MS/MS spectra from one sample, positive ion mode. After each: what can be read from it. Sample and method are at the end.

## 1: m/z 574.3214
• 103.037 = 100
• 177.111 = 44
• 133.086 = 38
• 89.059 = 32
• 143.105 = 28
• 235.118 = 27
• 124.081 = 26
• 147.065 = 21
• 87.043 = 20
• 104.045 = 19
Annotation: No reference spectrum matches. No formula scored well. Low-mass fragments fit 89.059 C4H9O2+, 87.043 C4H7O2+. Elutes at 3.6 min.

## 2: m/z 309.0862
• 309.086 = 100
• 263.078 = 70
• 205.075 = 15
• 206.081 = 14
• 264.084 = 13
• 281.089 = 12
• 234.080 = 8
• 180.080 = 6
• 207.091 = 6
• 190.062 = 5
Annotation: Likely Flazin, O=C(O)c1cc2c([nH]c3ccccc32)c(-c2ccc(CO)o2)n1 (C17H12N2O4, [M+H]+). Estimated probability 0.78. Elutes at 3.6 min.
Peaks:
m/z 180.080 C13H10N+
m/z 205.075 C14H9N2+
m/z 207.091 C14H11N2+
m/z 263.078 C16H11N2O2+
m/z 281.089 C16H13N2O3+
m/z 309.086 C17H13N2O4+ (precursor)
Possible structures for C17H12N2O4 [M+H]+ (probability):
Flazin, O=C(O)c1cc2c([nH]c3ccccc32)c(-c2ccc(CO)o2)n1, p=78%
other, p=22%

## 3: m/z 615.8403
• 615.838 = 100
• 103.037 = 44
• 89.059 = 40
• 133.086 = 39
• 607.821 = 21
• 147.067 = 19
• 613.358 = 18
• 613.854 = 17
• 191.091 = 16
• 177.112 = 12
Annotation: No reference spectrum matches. No formula scored well. Low-mass fragments fit 133.086 C6H13O3+, 103.037 C4H7O3+, 89.059 C4H9O2+. Elutes at 3.6 min.

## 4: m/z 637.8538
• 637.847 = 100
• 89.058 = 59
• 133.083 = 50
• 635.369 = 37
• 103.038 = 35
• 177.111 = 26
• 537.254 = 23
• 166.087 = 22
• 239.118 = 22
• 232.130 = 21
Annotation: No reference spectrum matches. No formula scored well. Low-mass fragments fit 103.038 C4H7O3+, 89.058 C4H9O2+. Elutes at 3.7 min.

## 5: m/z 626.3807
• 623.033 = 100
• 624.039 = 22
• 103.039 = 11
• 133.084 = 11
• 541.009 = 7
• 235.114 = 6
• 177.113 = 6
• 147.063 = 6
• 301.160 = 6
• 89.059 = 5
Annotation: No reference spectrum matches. No formula scored well. Low-mass fragments fit 103.039 C4H7O3+, 89.059 C4H9O2+. Elutes at 3.7 min.

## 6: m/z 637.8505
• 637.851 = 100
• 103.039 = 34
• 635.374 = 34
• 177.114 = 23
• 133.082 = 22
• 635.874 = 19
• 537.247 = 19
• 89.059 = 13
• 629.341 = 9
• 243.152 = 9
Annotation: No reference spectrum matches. No formula scored well. Low-mass fragments fit 89.059 C4H9O2+. Elutes at 3.7 min.

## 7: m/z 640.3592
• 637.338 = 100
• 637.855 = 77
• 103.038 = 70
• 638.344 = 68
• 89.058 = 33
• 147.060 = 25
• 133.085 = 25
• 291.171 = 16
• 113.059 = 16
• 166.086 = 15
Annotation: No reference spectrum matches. No formula scored well. Low-mass fragments fit 103.038 C4H7O3+, 89.058 C4H9O2+. Elutes at 3.7 min.

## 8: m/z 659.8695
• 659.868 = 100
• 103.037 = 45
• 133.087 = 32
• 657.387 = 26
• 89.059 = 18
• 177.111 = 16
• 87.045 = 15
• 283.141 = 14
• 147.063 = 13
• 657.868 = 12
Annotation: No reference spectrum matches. No formula scored well. Low-mass fragments fit 89.059 C4H9O2+, 87.045 C4H7O2+. Elutes at 3.7 min.

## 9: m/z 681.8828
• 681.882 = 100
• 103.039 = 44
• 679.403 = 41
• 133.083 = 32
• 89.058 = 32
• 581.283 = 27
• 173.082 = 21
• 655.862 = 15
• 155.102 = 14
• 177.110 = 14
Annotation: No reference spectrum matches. No formula scored well. Low-mass fragments fit 103.039 C4H7O3+, 89.058 C4H9O2+. Elutes at 3.7 min.

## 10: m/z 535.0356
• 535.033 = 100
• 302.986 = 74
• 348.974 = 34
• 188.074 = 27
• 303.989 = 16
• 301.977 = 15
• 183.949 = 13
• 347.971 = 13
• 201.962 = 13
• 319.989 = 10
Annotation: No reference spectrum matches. Formula candidates: C14H21N2O16P2+ 0.09. Elutes at 3.8 min.

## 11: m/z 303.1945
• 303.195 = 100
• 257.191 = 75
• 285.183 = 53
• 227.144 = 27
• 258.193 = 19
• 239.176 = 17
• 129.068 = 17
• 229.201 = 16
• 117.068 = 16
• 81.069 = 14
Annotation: The ion is C19H27O3+. A better scan would help confirm this. Elutes at 3.8 min.

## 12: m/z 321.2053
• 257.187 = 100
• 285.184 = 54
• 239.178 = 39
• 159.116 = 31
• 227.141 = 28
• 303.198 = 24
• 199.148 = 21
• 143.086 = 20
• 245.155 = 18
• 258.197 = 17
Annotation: Ion C19H29O4+, likely [M+H]+ of C19H28O4; structure open. Estimated probability 0.89. Elutes at 3.8 min.
Peaks:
m/z 159.116 C12H15+
m/z 199.148 C15H19+
m/z 227.141 C16H19O+
m/z 239.178 C18H23+
m/z 257.187 C18H25O+
m/z 258.197 C18H26O+•
m/z 285.184 C19H25O2+

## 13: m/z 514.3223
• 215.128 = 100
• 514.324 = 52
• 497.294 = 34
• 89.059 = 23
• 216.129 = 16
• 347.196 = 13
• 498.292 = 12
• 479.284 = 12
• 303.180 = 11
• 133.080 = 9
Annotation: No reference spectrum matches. Formula candidates: C27H45N3NaO5+ 0.13. Neutral losses: NH3 to 497.294, H2O + NH3 to 479.284. Low-mass fragments fit 89.059 C4H9O2+. Elutes at 3.8 min.

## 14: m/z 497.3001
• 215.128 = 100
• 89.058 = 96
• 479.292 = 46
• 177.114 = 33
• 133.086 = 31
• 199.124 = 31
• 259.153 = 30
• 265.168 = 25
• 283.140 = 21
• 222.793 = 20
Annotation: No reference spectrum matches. No formula scored well. Low-mass fragments fit 133.086 C6H13O3+, 89.058 C4H9O2+. Elutes at 3.8 min.

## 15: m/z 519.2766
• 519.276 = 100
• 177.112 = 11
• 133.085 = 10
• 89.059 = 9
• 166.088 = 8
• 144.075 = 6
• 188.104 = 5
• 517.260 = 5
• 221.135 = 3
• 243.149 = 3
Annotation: Best ion formula, uncertain: C25H43O11+. A better scan would help confirm this. Elutes at 3.8 min.

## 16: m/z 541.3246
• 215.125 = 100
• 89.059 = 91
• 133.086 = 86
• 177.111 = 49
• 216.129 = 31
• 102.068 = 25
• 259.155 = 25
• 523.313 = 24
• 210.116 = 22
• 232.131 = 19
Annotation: Ion C25H49O12+, likely [M+H]+ of C25H48O12; structure open. A better scan would help confirm this. Estimated probability 0.71. Elutes at 3.8 min.
Peaks:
m/z 89.059 C4H9O2+
m/z 133.086 C6H13O3+
m/z 177.111 C8H17O4+
m/z 215.125 C11H19O4+
Possible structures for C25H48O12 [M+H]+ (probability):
O=C(O)CCCCCCCC(=O)OCCOCCOCCOCCOCCOCCOCCOCCO (in silico), p=12%
other, p=88%

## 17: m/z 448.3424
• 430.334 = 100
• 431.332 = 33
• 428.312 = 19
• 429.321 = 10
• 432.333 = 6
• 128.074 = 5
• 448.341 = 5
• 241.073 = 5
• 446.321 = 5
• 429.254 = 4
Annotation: Best ion formula, uncertain: C27H46NO4+. A better scan would help confirm this. Elutes at 3.8 min.

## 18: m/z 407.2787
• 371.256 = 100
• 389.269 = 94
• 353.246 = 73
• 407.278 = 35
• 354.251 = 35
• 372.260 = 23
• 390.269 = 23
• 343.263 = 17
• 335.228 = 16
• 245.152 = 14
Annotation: [M+H]+ of C24H38O5; best candidate, uncertain: 3-alpha-7-beta-12-keto, CC(CCC(=O)O)C1CCC2C3C(O)CC4CC(O)CCC4(C)C3CC(=O)C12C. Class: Steroids and steroid derivatives. A better scan would help confirm this. Estimated probability 0.54. Elutes at 3.9 min.
Peaks:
m/z 245.152 C16H21O2+
m/z 343.263 C23H35O2+
m/z 353.246 C24H33O2+
m/z 371.256 C24H35O3+
m/z 407.278 C24H39O5+ (precursor)
Possible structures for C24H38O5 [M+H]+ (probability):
3-alpha-7-beta-12-keto, CC(CCC(=O)O)C1CCC2C3C(O)CC4CC(O)CCC4(C)C3CC(=O)C12C, p=54%
3alpha,12beta-Dihydroxy-11-oxo-5beta-cholan-24-oic Acid, CC(CCC(=O)O)C1CCC2C3CCC4CC(O)CCC4(C)C3C(=O)C(O)C12C, p=4%
CC(CCC(=O)O)C1CC(=O)C2C3CCC4CC(O)CCC4(C)C3CC(O)C12C, p=4%
other, p=38%

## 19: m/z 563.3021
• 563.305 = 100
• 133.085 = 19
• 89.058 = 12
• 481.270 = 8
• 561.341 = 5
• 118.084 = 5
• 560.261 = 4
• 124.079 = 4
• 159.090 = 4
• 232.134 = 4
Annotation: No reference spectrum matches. No formula scored well. Low-mass fragments fit 159.090 C10H11N2+, 89.058 C4H9O2+. Elutes at 3.9 min.

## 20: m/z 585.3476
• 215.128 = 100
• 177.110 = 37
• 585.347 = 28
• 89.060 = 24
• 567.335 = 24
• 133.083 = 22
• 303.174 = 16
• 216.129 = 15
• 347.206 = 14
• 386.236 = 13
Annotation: Ion C27H53O13+, likely [M+H]+ of C27H52O13; structure open. Estimated probability 0.87. Elutes at 3.9 min.
Peaks:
m/z 89.060 C4H9O2+
m/z 177.110 C8H17O4+
m/z 215.128 C11H19O4+
m/z 303.174 C22H23O+
m/z 347.206 C17H31O7+
m/z 567.335 C27H51O12+
m/z 585.347 C27H53O13+ (precursor)
Possible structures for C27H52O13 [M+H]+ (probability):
O=C(O)CCCCCCCC(=O)OCCOCCOCCOCCOCCOCCOCCOCCOCCO (in silico), p=17%
O=C(CCCCCCCC(=O)OCCOCCOCCOCCOCCO)OCCOCCOCCOCCO (in silico), p=4%
other, p=79%

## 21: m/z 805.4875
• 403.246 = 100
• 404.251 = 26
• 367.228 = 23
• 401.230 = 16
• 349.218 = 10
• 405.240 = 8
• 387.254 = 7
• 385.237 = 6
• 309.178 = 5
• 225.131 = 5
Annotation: Best ion formula, uncertain: C48H69O10+. A better scan would help confirm this. Estimated probability 0.84. Elutes at 3.9 min.
Peaks:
m/z 225.131 C9H21O6+
m/z 349.218 C17H33O7+
m/z 367.228 C17H35O8+
m/z 385.237 C24H33O4+
m/z 401.230 C24H33O5+
m/z 403.246 C24H35O5+
m/z 405.240 C27H33O3+

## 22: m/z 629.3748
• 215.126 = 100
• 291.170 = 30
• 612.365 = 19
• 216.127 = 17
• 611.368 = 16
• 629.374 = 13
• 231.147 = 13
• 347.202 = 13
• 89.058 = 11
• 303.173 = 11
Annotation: Ion C29H57O14+, likely [M+H]+ of C29H56O14; structure open. A better scan would help confirm this. Estimated probability 0.75. Elutes at 3.9 min.
Peaks:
m/z 215.126 C11H19O4+
m/z 303.173 C22H23O+
m/z 347.202 C17H31O7+
m/z 629.374 C29H57O14+ (precursor)
Possible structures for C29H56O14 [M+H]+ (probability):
C#CCOCCOCCOCCOCCOCCOCCOCCOCCOCCOCCOCCOCCOCCO, p=35%
other, p=65%

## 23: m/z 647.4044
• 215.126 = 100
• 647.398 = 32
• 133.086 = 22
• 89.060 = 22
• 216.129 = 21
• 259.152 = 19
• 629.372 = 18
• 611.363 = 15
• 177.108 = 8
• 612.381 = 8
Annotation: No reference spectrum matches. No formula scored well. Low-mass fragments fit 133.086 C6H13O3+, 89.060 C4H9O2+. Elutes at 3.9 min.

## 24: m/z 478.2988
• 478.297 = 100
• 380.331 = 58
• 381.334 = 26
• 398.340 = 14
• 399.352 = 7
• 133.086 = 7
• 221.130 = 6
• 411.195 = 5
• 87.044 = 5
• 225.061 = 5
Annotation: Best ion formula, uncertain: C27H44NO4S+. A better scan would help confirm this. Estimated probability 0.79. Elutes at 3.9 min.
Peaks:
m/z 87.044 C4H7O2+
m/z 221.130 C17H17+
m/z 380.331 C27H42N+
m/z 398.340 C27H44NO+
m/z 478.297 C27H44NO4S+ (precursor)

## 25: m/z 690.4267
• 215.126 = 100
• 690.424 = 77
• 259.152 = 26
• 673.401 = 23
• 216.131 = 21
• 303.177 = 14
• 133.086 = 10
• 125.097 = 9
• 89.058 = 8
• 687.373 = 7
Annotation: Ion C31H64NO15+, likely [M+NH4]+ of C31H60O15; structure open. A better scan would help confirm this. Estimated probability 0.88. Elutes at 3.9 min.
Peaks:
m/z 89.058 C4H9O2+
m/z 133.086 C6H13O3+
m/z 215.126 C11H19O4+
m/z 259.152 C13H23O5+
m/z 303.177 C15H27O6+
m/z 673.401 C31H61O15+
m/z 690.424 C31H64NO15+ (precursor)
Possible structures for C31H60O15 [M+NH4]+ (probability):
O=C(O)CCCCCCCC(=O)OCCOCCOCCOCCOCCOCCOCCOCCOCCOCCOCCO (in silico), p=16%
other, p=84%

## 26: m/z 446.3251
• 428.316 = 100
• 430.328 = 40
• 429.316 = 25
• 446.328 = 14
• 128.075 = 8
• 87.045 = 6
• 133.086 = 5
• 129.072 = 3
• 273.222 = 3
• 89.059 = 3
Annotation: The ion is C27H44NO4+. A better scan would help confirm this. Estimated probability 0.96. Elutes at 3.9 min.
Peaks:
m/z 428.316 C27H42NO3+
m/z 446.328 C27H44NO4+ (precursor)

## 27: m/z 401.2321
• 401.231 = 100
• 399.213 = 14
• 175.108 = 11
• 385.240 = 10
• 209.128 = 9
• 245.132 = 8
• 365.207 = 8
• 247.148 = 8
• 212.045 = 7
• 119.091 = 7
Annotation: The ion is C24H33O5+. A better scan would help confirm this. Elutes at 3.9 min.

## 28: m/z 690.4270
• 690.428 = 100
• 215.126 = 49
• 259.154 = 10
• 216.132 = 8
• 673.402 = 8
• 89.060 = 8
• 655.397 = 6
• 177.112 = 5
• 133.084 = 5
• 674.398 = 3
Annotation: Best ion formula, uncertain: C31H64NO15+. This ion alone may not settle the call. Estimated probability 0.71. Elutes at 4.0 min.
Peaks:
m/z 177.112 C8H17O4+
m/z 215.126 C11H19O4+
m/z 259.154 C16H21NO2+•
m/z 690.428 C31H64NO15+ (precursor)

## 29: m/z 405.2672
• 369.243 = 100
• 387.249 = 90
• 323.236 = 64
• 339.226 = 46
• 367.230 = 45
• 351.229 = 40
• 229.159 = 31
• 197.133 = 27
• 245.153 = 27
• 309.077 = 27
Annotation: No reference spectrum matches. No formula scored well. Neutral losses: 2 H2O to 369.243. Elutes at 4.0 min.

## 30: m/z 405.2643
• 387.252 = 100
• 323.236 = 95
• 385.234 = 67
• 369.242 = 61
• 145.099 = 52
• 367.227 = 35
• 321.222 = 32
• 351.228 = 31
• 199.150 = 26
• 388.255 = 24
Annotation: The ion is C24H37O5+. A better scan would help confirm this. Elutes at 4.0 min.

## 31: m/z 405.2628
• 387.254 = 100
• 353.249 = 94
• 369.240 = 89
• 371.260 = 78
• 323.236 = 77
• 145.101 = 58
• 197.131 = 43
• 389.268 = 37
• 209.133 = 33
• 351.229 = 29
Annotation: The ion is C24H37O5+. A better scan would help confirm this. Elutes at 4.0 min.

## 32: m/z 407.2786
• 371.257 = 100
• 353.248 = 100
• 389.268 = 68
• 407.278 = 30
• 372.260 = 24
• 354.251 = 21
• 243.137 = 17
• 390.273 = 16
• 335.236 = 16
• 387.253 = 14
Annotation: [M+H]+ of C24H38O5; best candidate, uncertain: 3-alpha-7-beta-12-keto, CC(CCC(=O)O)C1CCC2C3C(O)CC4CC(O)CCC4(C)C3CC(=O)C12C. Estimated probability 0.57. Elutes at 4.0 min.
Peaks:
m/z 335.236 C24H31O+
m/z 353.248 C24H33O2+
m/z 371.257 C24H35O3+
m/z 389.268 C24H37O4+
m/z 407.278 C24H39O5+ (precursor)
Possible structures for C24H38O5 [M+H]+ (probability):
3-alpha-7-beta-12-keto, CC(CCC(=O)O)C1CCC2C3C(O)CC4CC(O)CCC4(C)C3CC(=O)C12C, p=57%
3alpha,12beta-Dihydroxy-11-oxo-5beta-cholan-24-oic Acid, CC(CCC(=O)O)C1CCC2C3CCC4CC(O)CCC4(C)C3C(=O)C(O)C12C, p=5%
CC(CCC(=O)O)C1CC(=O)C2C3CCC4CC(O)CCC4(C)C3CC(O)C12C, p=4%
other, p=34%

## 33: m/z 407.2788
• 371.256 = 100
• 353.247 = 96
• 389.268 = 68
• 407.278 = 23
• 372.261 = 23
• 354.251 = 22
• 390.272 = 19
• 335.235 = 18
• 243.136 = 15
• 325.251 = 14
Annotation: [M+H]+ of C24H38O5; best candidate, uncertain: 3-alpha-7-beta-12-keto, CC(CCC(=O)O)C1CCC2C3C(O)CC4CC(O)CCC4(C)C3CC(=O)C12C. Estimated probability 0.57. Elutes at 4.0 min.
Peaks:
m/z 325.251 C23H33O+
m/z 335.235 C24H31O+
m/z 353.247 C24H33O2+
m/z 371.256 C24H35O3+
m/z 389.268 C24H37O4+
m/z 407.278 C24H39O5+ (precursor)
Possible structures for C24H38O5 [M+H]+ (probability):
3-alpha-7-beta-12-keto, CC(CCC(=O)O)C1CCC2C3C(O)CC4CC(O)CCC4(C)C3CC(=O)C12C, p=57%
3alpha,12beta-Dihydroxy-11-oxo-5beta-cholan-24-oic Acid, CC(CCC(=O)O)C1CCC2C3CCC4CC(O)CCC4(C)C3C(=O)C(O)C12C, p=5%
CC(CCC(=O)O)C1CC(=O)C2C3CCC4CC(O)CCC4(C)C3CC(O)C12C, p=4%
other, p=34%

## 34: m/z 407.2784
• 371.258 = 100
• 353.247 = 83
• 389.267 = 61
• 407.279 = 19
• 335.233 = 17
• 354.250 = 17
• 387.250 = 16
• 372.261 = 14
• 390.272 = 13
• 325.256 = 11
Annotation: [M+H]+ of C24H38O5; best candidate, uncertain: 3-alpha-7-beta-12-keto, CC(CCC(=O)O)C1CCC2C3C(O)CC4CC(O)CCC4(C)C3CC(=O)C12C. Estimated probability 0.56. Elutes at 4.0 min.
Peaks:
m/z 335.233 C24H31O+
m/z 353.247 C24H33O2+
m/z 371.258 C24H35O3+
m/z 389.267 C24H37O4+
m/z 407.279 C24H39O5+ (precursor)
Possible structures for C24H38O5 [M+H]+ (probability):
3-alpha-7-beta-12-keto, CC(CCC(=O)O)C1CCC2C3C(O)CC4CC(O)CCC4(C)C3CC(=O)C12C, p=56%
3alpha,12beta-Dihydroxy-11-oxo-5beta-cholan-24-oic Acid, CC(CCC(=O)O)C1CCC2C3CCC4CC(O)CCC4(C)C3C(=O)C(O)C12C, p=5%
CC(CCC(=O)O)C1CC(=O)C2C3CCC4CC(O)CCC4(C)C3CC(O)C12C, p=4%
other, p=35%

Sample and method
Organism: Homo sapiens
MS platform: maXis impact HD
Method: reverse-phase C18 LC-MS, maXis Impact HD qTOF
Extract: 90% ethanol-water
Material: stool (fecal swab)
Title: American Gut Phase 1 - Metabolomics
